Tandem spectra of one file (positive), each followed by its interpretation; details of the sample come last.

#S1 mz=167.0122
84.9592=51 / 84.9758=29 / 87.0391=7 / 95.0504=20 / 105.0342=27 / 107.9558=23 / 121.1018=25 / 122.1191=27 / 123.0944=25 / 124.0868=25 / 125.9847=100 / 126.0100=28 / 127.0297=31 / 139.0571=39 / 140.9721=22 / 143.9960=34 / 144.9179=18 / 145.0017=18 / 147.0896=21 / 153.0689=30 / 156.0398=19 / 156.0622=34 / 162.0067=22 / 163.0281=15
Formula: undetermined. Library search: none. Retention time: 3.9 min.

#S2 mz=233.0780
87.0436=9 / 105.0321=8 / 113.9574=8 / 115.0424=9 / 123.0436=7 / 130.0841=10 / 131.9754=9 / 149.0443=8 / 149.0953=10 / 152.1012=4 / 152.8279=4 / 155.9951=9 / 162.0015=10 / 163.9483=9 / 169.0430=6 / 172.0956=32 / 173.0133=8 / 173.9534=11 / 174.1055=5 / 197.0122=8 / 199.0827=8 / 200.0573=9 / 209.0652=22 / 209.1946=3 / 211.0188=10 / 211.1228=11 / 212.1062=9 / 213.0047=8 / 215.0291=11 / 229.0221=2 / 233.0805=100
Ion formula probably C11H14NaO4+. This ion alone may not settle the call. Retention time: 4.0 min.

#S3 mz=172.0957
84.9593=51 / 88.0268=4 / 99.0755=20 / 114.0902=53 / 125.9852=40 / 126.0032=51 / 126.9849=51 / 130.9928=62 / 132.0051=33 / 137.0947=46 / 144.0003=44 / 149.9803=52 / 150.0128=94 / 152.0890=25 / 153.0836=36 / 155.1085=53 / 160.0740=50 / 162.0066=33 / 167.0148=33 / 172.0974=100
Ion formula probably C8H14NO3+. A better scan would help confirm this. Much of the strong signal is not assigned to this ion. Retention time: 3.8 min.

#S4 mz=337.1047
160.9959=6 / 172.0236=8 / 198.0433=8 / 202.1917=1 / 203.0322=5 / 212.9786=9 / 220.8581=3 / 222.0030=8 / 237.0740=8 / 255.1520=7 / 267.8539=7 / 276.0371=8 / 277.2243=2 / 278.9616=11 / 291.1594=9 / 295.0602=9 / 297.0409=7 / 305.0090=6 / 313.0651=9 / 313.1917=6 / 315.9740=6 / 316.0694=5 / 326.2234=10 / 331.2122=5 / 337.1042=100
Ion formula probably C18H18NaO5+. This ion alone may not settle the call. Retention time: 3.7 min.

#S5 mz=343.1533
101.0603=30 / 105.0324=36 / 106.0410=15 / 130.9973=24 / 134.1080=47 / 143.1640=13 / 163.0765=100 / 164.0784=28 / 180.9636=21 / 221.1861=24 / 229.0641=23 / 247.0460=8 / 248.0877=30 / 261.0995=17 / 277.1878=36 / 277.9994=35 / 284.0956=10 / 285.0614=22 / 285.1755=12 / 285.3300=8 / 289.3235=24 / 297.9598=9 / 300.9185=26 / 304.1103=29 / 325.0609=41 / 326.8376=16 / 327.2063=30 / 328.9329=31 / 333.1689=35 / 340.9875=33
Ion formula C20H23O5+; adduct and structure open. A better scan would help confirm this. Much of the strong signal is not assigned to this ion. Retention time: 3.4 min.

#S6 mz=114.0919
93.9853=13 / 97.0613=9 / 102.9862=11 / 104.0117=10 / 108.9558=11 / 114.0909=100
Ion formula probably C6H12NO+. Retention time: 3.5 min.

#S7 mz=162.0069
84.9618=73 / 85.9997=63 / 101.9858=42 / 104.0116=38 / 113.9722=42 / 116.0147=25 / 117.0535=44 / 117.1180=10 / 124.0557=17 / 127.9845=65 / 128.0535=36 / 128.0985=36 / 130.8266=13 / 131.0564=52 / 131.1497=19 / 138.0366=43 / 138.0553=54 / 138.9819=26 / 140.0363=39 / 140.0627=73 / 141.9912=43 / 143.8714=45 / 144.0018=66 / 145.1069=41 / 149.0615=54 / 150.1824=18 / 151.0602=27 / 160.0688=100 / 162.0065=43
Mass differences fit C2H4O2 to 101.9858. Formula: undetermined. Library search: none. Retention time: 3.7 min.

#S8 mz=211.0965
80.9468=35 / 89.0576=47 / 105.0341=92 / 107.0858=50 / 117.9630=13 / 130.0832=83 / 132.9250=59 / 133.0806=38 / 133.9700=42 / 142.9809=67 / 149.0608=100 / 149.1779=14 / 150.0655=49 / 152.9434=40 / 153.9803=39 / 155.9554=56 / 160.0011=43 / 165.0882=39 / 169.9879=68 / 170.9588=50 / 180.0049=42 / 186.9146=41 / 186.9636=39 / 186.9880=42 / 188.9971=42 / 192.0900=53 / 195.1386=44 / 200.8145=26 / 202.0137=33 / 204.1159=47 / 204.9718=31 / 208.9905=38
Ion formula probably C11H15O4+. Much of the strong signal is not assigned to this ion. Retention time: 3.8 min.

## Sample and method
Sample origin: Homo sapiens
Mass spectrometer: maXis (Bruker Daltonics maXis series)
Preparation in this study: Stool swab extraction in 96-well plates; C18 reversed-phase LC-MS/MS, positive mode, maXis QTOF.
Sample: material: human stool
Data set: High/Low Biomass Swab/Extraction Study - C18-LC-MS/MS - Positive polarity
Tags: HighBiomass, LowBiomass
